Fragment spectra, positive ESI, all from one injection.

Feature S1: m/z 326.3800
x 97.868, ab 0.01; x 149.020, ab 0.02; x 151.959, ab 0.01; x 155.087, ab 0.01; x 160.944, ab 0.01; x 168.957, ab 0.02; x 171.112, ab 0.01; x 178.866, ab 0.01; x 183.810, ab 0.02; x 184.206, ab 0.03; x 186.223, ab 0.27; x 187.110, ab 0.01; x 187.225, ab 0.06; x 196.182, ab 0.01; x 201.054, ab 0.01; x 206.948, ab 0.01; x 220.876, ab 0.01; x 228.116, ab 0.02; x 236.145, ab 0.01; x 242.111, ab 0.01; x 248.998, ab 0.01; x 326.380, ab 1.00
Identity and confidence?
Tentatively Didecyl-dimethylammonium, CCCCCCCCCC[N+](C)(C)CCCCCCCCCC or a related isomer (C22H48N, [M]+). This scan alone may not settle the call. (p = 0.54). RT = 604 s.
Chance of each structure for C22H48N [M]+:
  Didecyl-dimethylammonium, CCCCCCCCCC[N+](C)(C)CCCCCCCCCC, p=0.54
  decyl-dimethyl-(8-methylnonyl)azanium, CCCCCCCCCC[N+](C)(C)CCCCCCCC(C)C, p=0.04
  other, p=0.42
Peaks:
  326.380: precursor
  186.223: C12H28N+
  184.206: C12H26N+

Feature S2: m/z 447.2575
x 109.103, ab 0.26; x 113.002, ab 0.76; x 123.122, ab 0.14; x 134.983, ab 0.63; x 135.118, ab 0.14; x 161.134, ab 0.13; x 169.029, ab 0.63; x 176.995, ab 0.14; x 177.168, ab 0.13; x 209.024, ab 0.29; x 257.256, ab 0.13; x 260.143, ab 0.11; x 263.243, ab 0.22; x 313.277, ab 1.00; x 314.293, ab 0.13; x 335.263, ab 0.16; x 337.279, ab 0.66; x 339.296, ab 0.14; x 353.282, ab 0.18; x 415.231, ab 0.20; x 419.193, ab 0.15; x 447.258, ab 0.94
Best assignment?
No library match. No confident formula. Precursor loses CH4O to 415.231. RT = 600 s

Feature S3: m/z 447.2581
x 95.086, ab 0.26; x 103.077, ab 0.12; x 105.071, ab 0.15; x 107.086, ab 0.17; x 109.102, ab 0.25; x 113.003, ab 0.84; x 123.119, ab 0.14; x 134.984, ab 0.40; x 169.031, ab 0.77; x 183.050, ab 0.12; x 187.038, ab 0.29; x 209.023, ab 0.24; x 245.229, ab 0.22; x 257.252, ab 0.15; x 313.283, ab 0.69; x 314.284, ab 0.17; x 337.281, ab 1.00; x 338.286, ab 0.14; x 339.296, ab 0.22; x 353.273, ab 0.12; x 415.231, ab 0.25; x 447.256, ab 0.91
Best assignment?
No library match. No confident formula. Precursor loses CH4O to 415.231. By mass alone: 109.102 C8H13+, 107.086 C8H11+, 105.071 C8H9+, 95.086 C7H11+. RT = 599 s

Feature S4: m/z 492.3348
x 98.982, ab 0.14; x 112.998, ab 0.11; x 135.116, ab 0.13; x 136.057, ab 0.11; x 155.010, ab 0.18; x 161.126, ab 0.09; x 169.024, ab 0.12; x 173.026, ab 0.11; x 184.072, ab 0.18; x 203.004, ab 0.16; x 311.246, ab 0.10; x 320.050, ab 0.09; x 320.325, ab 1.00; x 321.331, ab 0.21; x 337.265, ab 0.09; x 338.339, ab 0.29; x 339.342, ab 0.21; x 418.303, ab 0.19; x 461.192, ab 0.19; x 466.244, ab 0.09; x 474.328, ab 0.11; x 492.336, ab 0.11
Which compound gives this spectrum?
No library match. No confident formula. By mass alone: 169.024 C6H5N2O4+, 135.116 C10H15+. RT = 589 s

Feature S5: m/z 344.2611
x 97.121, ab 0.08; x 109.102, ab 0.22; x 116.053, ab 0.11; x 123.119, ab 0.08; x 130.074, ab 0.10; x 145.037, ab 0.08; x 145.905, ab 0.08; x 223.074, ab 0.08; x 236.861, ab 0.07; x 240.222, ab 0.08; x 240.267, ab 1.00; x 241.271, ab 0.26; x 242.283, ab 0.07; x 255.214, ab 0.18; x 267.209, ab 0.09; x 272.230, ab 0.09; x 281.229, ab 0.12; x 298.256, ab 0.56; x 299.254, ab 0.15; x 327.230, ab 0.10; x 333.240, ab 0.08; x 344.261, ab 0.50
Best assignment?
Tentative composition C19H38NO2S+. This scan alone may not settle the call. (p = 0.74). RT = 575 s.
Peaks:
  344.261: precursor
  298.256: C18H36NS+ (loss of CH2O2)
  281.229: C18H33S+ (loss of CH5NO2)
  255.214: C16H31S+ (loss of C3H7NO2)
  242.283: C16H36N+
  240.267: C16H34N+
  116.053: C5H10NS+
  109.102: C8H13+

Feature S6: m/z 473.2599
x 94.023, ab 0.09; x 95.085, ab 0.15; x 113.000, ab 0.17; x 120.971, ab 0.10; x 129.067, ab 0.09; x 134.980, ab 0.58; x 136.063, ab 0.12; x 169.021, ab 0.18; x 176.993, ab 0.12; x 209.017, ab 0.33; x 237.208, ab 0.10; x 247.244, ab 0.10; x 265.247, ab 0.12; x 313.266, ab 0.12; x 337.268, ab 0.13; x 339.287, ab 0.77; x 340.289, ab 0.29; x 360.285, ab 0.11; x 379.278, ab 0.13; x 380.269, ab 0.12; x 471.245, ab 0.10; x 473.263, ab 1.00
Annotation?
Tentative composition C22H43NaO7P+. (p = 0.56). RT = 613 s.
Peaks:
  473.263: precursor
  379.278: C21H40NaO4+ (loss of CH3O3P)
  337.268: C19H38NaO3+
  247.244: C18H31+
  209.017: C4H11NaO6P+
  134.980: CH5NaO4P+
  95.085: C7H11+

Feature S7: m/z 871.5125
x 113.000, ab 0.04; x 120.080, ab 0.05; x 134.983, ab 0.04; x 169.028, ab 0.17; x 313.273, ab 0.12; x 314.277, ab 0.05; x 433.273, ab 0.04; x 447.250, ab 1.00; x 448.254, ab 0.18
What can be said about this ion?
Tentative composition C40H82NaO14P2+. This scan alone may not settle the call. (p = 0.62). RT = 607 s.
Peaks:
  313.273: C19H37O3+

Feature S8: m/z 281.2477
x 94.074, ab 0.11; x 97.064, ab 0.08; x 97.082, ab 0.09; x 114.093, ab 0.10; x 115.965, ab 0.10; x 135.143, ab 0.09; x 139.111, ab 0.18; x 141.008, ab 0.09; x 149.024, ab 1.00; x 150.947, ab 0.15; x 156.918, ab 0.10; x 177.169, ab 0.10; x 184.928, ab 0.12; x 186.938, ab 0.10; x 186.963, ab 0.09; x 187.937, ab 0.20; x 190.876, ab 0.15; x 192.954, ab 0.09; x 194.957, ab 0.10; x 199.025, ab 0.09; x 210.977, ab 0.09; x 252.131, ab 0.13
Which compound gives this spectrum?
Tentative composition C18H33O2+. This scan alone may not settle the call. Much of the strong signal is not assigned to this ion. RT = 597 s

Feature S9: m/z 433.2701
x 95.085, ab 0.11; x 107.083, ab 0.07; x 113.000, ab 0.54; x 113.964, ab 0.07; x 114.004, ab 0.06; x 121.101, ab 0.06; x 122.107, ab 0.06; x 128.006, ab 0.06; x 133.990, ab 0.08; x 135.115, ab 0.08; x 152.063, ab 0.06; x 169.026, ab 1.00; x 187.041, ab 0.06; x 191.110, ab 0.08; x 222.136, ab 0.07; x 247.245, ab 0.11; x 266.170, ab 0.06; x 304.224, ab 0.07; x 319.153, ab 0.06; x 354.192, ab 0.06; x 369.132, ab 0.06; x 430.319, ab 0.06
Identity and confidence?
Tentative composition C22H42O6P+. This scan alone may not settle the call. (p = 0.77). RT = 612 s.
Peaks:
  169.026: C4H10O5P+
  121.101: C9H13+
  113.000: CH6O4P+
  95.085: C7H11+

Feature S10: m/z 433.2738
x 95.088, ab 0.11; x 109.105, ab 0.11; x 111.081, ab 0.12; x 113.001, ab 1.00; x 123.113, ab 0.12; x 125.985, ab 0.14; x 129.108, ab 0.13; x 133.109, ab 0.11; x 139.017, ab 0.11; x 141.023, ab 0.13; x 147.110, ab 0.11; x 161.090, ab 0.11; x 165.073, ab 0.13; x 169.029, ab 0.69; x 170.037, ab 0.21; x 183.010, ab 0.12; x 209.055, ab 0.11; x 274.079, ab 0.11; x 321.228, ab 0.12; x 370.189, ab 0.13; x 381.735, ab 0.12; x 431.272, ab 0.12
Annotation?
Tentative composition C22H42O6P+. This scan alone may not settle the call. RT = 602 s

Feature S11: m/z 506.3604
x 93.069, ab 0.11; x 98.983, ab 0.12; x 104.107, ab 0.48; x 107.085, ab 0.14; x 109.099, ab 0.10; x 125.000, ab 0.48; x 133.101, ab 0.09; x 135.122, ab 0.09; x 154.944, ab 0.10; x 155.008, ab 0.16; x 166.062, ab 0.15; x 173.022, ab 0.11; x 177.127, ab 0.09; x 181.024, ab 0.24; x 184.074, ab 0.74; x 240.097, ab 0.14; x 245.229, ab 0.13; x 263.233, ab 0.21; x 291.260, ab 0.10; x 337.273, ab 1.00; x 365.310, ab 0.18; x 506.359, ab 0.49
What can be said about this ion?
A weak lead: LPE O-21:2, C26H52NO6P, [M+H]+. (p = 0.55). RT = 551 s.
Peaks:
  506.359: precursor
  337.273: C21H37O3+
  184.074: C5H15NO4P+
  177.127: C12H17O+
  166.062: C5H13NO3P+
  133.101: C10H13+
  125.000: C2H6O4P+
  107.085: C8H11+
  104.107: C5H14NO+
  98.983: H4O4P+
  93.069: C7H9+

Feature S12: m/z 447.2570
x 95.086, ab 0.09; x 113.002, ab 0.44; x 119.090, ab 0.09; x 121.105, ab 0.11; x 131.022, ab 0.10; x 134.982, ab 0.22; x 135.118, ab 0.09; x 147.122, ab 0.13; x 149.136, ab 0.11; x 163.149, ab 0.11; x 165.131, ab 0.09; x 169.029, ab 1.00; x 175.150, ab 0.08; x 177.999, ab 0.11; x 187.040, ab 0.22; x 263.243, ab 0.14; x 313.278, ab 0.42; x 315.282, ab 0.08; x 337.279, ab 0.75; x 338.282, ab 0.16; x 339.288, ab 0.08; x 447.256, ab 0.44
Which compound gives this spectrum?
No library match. No confident formula. By mass alone: 163.149 C12H19+, 147.122 C5H15N4O+, 95.086 C7H11+. RT = 594 s

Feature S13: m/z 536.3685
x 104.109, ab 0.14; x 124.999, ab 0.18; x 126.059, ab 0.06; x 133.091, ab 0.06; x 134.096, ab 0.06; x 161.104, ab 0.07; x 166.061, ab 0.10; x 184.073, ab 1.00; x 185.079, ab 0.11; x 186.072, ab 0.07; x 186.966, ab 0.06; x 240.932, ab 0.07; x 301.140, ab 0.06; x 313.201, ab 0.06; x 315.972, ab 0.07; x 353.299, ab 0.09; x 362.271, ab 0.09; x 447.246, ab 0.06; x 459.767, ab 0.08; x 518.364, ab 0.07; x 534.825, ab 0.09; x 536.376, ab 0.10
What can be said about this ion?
Likely the lipid LPC 19:1 (C27H54NO7P, [M+H]+). (p = 0.76). RT = 559 s.
Peaks:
  536.376: precursor
  301.140: C11H26O7P+
  184.073: C5H15NO4P+
  166.061: C5H13NO3P+
  134.096: C9H12N+
  124.999: C2H6O4P+

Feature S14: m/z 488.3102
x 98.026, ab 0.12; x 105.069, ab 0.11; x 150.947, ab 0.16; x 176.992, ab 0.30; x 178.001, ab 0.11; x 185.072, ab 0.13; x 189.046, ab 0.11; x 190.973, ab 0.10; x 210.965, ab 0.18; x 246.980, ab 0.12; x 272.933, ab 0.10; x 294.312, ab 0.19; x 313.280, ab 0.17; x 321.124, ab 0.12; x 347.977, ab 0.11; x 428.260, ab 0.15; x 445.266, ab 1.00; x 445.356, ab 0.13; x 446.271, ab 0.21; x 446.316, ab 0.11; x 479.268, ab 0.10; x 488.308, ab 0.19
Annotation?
A weak lead: LPE O-18:1, C23H48NO6P, [M+Na]+. RT = 578 s

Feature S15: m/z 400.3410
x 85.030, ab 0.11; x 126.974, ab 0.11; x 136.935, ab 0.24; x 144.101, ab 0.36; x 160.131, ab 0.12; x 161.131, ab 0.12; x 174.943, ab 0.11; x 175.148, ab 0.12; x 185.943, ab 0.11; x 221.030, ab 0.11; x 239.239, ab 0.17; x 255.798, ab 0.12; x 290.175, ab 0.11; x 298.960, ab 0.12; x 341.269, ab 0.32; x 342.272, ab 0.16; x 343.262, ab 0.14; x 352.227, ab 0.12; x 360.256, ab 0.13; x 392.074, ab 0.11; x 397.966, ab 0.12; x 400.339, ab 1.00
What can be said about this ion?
Ion formula C23H46NO4+; adduct and structure open. Much of the strong signal is not assigned to this ion. RT = 547 s

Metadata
Sample origin: Homo sapiens
MS platform: maXis
Study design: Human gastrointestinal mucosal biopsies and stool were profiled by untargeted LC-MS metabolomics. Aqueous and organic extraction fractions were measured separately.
Method: aqueous extract, maXis
Material: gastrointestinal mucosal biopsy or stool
Study: Human dataset
Repository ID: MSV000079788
